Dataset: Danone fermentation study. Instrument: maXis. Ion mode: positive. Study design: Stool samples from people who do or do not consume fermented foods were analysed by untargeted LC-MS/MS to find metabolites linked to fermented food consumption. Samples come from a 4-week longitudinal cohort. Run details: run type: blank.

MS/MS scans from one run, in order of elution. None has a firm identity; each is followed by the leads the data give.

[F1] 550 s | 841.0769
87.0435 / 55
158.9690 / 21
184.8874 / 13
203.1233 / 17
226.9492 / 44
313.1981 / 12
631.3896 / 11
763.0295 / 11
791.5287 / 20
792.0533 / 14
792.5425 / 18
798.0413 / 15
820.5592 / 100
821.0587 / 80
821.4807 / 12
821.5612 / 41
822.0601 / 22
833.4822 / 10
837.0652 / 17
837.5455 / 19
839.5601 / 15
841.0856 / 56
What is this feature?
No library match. Formula: undetermined. Neutral losses: C6H6 to 763.0295. By mass alone: 87.0435 C4H7O2+.

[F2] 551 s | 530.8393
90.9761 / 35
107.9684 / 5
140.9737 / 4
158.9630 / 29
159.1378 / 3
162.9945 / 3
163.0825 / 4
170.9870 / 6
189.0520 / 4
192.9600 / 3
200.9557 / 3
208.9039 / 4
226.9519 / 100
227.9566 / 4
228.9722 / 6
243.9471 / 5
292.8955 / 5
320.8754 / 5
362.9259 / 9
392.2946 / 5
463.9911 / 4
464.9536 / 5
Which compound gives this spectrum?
Likely inorganic or metal-containing ion. Estimated probability 0.80.

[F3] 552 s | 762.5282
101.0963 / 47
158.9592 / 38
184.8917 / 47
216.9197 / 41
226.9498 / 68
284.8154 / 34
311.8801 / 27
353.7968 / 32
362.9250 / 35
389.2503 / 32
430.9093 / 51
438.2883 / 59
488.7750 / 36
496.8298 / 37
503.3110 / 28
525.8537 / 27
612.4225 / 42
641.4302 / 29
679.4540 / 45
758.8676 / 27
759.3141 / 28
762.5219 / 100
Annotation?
Best ion formula, uncertain: C45H73NNaO7+. Another ion of the same compound would help confirm this. Much of the strong signal is not assigned to this ion.

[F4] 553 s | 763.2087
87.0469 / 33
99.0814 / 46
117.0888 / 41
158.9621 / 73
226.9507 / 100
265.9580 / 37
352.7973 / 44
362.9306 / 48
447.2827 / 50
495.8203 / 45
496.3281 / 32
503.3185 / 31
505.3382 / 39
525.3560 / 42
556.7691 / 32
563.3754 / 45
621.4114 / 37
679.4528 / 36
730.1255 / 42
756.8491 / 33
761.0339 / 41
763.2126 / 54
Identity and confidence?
Best ion formula, uncertain: C33H40NaO19+. A better scan would help confirm this.

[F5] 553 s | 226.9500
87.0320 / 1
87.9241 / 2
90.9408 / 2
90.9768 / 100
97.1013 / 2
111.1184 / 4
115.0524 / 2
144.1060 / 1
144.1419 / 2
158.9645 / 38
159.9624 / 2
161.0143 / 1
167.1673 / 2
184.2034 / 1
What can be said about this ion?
Probably not a sample metabolite as such: salt cluster ion, C3HO4F3Na3+. A better scan would help confirm this. Estimated probability 0.95.

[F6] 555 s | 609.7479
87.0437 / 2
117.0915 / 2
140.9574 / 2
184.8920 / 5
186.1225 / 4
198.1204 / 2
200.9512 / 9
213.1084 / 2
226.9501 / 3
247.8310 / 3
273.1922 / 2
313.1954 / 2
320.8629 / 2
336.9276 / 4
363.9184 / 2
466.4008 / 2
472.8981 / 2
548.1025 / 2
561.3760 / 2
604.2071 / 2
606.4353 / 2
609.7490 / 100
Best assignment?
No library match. Formula: undetermined. By mass alone: 117.0915 C6H13O2+, 87.0437 C4H7O2+.

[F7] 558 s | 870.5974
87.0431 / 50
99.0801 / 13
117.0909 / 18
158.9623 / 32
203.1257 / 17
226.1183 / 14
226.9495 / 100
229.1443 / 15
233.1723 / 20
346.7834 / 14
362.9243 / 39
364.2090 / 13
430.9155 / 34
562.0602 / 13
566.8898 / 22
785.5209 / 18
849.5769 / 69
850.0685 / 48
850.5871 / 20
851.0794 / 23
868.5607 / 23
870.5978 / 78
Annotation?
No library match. Formula: undetermined. Neutral losses: HF to 850.5871. By mass alone: 87.0431 C4H7O2+.

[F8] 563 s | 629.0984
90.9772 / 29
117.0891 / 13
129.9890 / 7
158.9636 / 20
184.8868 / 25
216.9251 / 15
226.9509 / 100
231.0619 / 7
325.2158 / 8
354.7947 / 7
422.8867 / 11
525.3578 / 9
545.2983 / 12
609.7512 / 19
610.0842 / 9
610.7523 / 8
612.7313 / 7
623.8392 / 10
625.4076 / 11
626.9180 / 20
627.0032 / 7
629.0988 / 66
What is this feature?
Likely inorganic or metal-containing ion. Estimated probability 0.65.

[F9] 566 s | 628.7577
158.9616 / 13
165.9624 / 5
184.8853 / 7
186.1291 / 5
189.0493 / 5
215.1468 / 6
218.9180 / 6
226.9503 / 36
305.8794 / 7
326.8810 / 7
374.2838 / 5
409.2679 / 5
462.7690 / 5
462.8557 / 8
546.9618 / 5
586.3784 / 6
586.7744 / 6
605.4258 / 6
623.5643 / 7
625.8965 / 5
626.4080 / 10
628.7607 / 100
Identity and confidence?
Likely inorganic or metal-containing ion. Estimated probability 0.65.

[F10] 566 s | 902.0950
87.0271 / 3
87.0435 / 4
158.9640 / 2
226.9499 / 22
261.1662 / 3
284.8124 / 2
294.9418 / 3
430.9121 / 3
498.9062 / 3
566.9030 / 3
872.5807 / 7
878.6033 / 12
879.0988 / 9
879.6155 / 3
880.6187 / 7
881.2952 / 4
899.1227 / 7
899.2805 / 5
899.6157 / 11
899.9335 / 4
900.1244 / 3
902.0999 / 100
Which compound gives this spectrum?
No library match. Formula: undetermined. By mass alone: 87.0435 C4H7O2+.

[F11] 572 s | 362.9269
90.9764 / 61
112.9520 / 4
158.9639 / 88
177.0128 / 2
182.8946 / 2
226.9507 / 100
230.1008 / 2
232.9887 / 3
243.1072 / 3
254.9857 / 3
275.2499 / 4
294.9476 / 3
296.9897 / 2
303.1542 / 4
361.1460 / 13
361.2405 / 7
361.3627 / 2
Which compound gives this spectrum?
Likely inorganic or metal-containing ion. Estimated probability 0.80.

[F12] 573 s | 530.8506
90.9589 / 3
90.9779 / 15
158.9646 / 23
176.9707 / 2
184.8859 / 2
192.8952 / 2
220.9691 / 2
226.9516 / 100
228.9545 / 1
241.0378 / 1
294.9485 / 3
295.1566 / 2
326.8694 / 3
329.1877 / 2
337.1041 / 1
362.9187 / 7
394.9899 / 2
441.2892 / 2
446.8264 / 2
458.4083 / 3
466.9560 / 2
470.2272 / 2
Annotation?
Likely inorganic or metal-containing ion. Estimated probability 0.80.

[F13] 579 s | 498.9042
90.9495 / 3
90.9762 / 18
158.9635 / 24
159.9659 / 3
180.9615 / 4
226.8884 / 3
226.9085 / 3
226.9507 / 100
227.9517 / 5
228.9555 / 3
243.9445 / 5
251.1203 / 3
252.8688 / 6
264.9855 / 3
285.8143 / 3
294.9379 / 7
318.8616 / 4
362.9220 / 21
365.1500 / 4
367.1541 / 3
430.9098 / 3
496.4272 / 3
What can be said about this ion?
Likely inorganic or metal-containing ion. Estimated probability 0.80.

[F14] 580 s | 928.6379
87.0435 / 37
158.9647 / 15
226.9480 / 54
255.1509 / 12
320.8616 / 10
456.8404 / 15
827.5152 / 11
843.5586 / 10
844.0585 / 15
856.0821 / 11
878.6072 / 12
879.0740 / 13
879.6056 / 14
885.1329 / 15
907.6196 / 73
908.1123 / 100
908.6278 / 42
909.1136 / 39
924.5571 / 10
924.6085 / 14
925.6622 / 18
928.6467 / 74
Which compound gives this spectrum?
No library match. Formula: undetermined. Neutral losses: HF to 908.6278. By mass alone: 87.0435 C4H7O2+.

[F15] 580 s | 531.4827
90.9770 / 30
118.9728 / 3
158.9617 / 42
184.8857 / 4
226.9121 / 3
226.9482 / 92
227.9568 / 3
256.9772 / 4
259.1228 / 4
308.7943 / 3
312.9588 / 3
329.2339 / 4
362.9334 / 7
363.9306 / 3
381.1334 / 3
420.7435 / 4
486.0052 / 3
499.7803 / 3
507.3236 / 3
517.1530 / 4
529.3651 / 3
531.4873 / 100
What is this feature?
Best ion formula, uncertain: C32H64N2NaO2+. Another ion of the same compound would help confirm this. Much of the strong signal is not assigned to this ion.

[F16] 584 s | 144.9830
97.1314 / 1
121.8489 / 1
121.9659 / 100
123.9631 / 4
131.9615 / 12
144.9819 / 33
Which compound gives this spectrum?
Likely inorganic or metal-containing ion. Estimated probability 0.80.

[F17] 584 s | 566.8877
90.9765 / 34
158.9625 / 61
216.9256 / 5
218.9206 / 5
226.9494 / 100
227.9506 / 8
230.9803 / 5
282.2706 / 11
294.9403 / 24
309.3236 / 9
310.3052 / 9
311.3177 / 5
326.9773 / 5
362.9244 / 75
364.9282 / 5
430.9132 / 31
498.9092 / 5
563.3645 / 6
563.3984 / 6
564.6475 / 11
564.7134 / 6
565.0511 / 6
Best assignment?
Likely inorganic or metal-containing ion. Estimated probability 0.80.

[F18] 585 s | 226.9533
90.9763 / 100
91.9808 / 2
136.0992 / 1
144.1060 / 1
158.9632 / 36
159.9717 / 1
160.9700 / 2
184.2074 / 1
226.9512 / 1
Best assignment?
Probably not a sample metabolite as such: salt cluster ion, C3HO4F3Na3+. Estimated probability 0.97.

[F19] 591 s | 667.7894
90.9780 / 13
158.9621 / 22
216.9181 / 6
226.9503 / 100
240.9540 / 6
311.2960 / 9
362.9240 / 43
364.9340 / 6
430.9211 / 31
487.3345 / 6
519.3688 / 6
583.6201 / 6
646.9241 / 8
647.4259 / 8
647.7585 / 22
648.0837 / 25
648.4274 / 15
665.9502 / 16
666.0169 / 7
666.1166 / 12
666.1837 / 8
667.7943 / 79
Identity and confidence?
Likely inorganic or metal-containing ion. A better scan would help confirm this. Estimated probability 0.76.

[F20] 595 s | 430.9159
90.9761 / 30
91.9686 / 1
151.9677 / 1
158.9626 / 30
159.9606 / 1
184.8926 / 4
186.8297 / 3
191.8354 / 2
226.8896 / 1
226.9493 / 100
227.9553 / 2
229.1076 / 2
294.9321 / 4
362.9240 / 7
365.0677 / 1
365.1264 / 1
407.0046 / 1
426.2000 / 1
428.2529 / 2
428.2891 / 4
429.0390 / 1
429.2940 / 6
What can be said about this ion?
Likely inorganic or metal-containing ion. Estimated probability 0.80.

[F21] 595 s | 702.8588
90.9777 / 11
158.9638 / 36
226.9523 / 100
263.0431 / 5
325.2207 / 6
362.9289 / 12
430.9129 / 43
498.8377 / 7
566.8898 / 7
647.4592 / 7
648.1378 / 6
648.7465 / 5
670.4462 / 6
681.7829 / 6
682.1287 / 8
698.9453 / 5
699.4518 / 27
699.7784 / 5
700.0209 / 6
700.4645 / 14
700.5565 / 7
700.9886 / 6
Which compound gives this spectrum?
Probably not a sample metabolite as such: salt cluster ion, C10H6O16F6Na9+. A better scan would help confirm this. Estimated probability 0.53.

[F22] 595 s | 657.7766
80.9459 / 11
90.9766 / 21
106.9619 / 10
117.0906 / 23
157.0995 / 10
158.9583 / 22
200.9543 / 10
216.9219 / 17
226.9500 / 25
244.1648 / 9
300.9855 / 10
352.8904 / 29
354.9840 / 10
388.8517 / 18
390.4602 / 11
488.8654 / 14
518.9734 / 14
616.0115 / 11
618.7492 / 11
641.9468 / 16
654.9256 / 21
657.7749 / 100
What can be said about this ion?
Likely inorganic or metal-containing ion. Estimated probability 0.65.
